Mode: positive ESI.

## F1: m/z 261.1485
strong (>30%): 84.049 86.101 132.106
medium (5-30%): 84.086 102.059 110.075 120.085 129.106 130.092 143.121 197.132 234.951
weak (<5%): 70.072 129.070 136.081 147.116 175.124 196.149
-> Precursor loses CH2O2 + H2O to 197.132, C5H7NO3 to 132.106. Observed at 1.3 min.

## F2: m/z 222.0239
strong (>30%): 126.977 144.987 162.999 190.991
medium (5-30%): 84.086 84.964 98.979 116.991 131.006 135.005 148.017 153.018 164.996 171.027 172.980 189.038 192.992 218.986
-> Reads as calcium adduct ion (CaC4H12N3O3S+). Confidence 0.64. Observed at 0.3 min.

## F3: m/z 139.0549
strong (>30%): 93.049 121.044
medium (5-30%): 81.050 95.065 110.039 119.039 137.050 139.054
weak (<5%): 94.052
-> Precursor loses H2O to 121.044, CO2 to 95.065, CH2O2 to 93.049. Formula candidates: C3H11N2O2S+ 0.45. Observed at 0.4 min.

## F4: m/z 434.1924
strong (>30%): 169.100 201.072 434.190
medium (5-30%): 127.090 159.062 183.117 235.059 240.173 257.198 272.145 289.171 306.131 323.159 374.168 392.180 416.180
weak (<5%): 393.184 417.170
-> Ion C17H32N5O4S2+, likely [M+H]+ of C17H31N5O4S2; structure open. Likely class: Carboxylic acids and derivatives. Confidence 0.83. Observed at 1.0 min.
Peak assignments: 434.190 = C17H32N5O4S2+ (precursor); 416.180 = C17H30N5O3S2+ (H2O lost); 392.180 = C15H30N5O3S2+ (C2H2O lost); 374.168 = C15H28N5O2S2+ (C2H4O2 lost); 289.171 = C12H25N4O2S+; 272.145 = C12H22N3O2S+; 257.198 = C12H25N4O2+; 240.173 = C12H22N3O2+; 183.117 = C14H15+

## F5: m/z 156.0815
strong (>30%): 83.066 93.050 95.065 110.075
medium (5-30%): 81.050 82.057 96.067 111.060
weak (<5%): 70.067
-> Precursor loses CH2O2 to 110.075, C2H5NO2 to 81.050. Observed at 0.3 min.

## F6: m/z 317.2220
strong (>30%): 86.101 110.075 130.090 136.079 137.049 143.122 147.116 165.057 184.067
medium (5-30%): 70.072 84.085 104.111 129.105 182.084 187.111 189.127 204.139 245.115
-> Ion formula probably C14H29N4O4+. A better scan would help confirm this. Much of the strong signal is not assigned to this ion. Observed at 0.5 min.

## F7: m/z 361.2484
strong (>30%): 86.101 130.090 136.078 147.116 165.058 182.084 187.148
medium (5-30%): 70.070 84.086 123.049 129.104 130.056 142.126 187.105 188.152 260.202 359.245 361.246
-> Ion formula probably C16H33N4O5+. A better scan would help confirm this. Observed at 0.6 min.

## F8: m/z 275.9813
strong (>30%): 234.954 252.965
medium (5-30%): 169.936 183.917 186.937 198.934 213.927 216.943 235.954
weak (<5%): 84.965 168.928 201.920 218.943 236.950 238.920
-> Likely inorganic or metal-containing ion. Confidence 0.80. Observed at 0.2 min.

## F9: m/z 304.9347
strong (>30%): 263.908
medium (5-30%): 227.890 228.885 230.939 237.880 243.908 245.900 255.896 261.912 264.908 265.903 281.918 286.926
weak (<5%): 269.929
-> Likely inorganic or metal-containing ion. Confidence 0.80. Observed at 0.1 min.

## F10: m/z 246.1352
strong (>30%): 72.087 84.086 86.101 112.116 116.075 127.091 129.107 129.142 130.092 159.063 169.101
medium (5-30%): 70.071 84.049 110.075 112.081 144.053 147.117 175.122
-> Ion formula probably C11H20NO5+. This ion alone may not settle the call. Much of the strong signal is not assigned to this ion. Observed at 0.7 min.

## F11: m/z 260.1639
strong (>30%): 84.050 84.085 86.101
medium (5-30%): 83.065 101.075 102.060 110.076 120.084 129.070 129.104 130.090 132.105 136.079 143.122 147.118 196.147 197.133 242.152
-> Ion formula C11H22N3O4+; adduct and structure open. A better scan would help confirm this. Much of the strong signal is not assigned to this ion. Observed at 1.0 min.

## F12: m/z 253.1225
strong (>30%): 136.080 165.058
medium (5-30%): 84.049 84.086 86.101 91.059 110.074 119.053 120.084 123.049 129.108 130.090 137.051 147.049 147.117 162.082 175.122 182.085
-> Formula candidates: C9H21N2O4S+ 0.11. Observed at 0.7 min.

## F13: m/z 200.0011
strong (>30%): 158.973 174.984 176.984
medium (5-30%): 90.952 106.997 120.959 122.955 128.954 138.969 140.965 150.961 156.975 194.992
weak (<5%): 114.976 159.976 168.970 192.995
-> Likely inorganic or metal-containing ion. Confidence 0.80. Observed at 0.1 min.

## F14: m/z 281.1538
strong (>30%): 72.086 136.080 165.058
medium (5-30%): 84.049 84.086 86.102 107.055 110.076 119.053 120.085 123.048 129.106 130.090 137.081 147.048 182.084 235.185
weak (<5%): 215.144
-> Ion C14H21N2O4+, likely [M+H]+ of C14H20N2O4; structure open. Much of the strong signal is not assigned to this ion. Observed at 1.4 min.

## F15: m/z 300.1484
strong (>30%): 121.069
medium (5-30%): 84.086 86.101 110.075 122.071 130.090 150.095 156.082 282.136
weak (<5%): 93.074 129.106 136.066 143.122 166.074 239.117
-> Ion formula probably C14H22NO6+. A better scan would help confirm this. Much of the strong signal is not assigned to this ion. Observed at 0.7 min.

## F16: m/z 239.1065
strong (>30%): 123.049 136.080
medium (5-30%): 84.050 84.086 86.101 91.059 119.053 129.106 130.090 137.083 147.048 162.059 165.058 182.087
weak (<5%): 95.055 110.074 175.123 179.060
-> Formula candidates: C8H19N2O4S+ 0.21. Observed at 0.9 min.

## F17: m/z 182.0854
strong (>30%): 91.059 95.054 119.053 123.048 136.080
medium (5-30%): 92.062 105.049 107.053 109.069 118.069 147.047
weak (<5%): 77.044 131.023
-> Precursor loses CH2O2 to 136.080, C2H5NO2 to 107.053. Formula candidates: C6H16NO3S+ 0.86. The first would be C6H15NO3S as [M+H]+. Under C6H16NO3S+: peaks explained: 147.047 C6H11O2S+, 136.080 C5H14NOS+, 123.048 C4H11O2S+, 119.053 C5H11OS+, 118.069 C5H12NS+, 107.053 C4H11OS+, 91.059 C4H11S+. Observed at 0.5 min.

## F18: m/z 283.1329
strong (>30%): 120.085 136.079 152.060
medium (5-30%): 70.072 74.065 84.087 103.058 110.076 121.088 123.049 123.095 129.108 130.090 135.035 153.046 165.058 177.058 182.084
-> Ion formula probably C13H19N2O5+. Observed at 0.9 min.

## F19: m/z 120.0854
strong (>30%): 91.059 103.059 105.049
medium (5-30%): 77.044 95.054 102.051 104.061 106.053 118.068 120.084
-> Ion formula probably C5H14NS+. The call may need more than this one scan. Confidence 0.71. Observed at 1.0 min.
Peak assignments: 120.084 = C5H14NS+ (precursor); 103.059 = C5H11S+ (NH3 lost); 91.059 = C4H11S+ (CH3N lost); 77.044 = C3H9S+ (C2H5N lost)

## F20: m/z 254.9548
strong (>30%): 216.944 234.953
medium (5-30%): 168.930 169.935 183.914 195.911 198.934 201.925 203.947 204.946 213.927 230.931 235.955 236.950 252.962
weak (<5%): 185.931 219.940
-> Likely inorganic or metal-containing ion. Confidence 0.80. Observed at 0.1 min.

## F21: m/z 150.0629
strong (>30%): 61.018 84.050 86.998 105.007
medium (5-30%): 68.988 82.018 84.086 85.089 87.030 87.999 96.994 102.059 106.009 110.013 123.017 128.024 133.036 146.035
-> Precursor loses NH3 to 133.036, CH4S to 102.059. Observed at 0.4 min.

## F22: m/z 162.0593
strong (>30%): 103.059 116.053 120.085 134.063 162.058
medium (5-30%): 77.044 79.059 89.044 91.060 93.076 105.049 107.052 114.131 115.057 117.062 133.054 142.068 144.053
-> Ion C6H12NO2S+, likely [M+H]+ of C6H11NO2S; structure open. A better scan would help confirm this. Confidence 0.80. Observed at 0.9 min.
Peak assignments: 162.058 = C6H12NO2S+ (precursor); 134.063 = C5H12NOS+ (CO lost); 116.053 = C5H10NS+ (CH2O2 lost); 107.052 = C4H11OS+ (C2HNO lost); 103.059 = C5H11S+ (CHNO2 lost); 91.060 = C4H11S+ (C2HNO2 lost); 89.044 = C4H9S+ (C2H3NO2 lost); 77.044 = C3H9S+ (C3H3NO2 lost)

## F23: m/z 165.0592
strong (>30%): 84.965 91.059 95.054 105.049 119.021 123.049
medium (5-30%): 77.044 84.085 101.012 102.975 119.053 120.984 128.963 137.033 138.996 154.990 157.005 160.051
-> Likely inorganic or metal-containing ion. A better scan would help confirm this. Confidence 0.63. Observed at 0.4 min.

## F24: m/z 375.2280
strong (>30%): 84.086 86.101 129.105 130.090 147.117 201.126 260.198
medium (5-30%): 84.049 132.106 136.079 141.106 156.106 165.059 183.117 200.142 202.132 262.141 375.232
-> [M+H]+ of C16H30N4O6; a weak lead is aspartylisoleucyllysine, CCC(C)C(NC(=O)C(N)CC(=O)O)C(=O)NC(CCCCN)C(=O)O or something close to it. Observed at 0.5 min.

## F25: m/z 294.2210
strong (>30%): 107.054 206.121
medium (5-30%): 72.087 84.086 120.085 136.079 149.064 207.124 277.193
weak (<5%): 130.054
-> Ion formula probably C16H28N3O2+. A better scan would help confirm this. Much of the strong signal is not assigned to this ion. Observed at 0.9 min.

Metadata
Organism: Mus musculus
Acquired on: impact
Time: day 64 post-infection
Health: healthy
Treatment: uninfected control
Latitude and longitude as deposited: 32.84 N, 117.26 W
Extract: 50% methanol
Method: LC-MS C18 positive ESI, maXis Impact
Infection phase: post
Material: feces
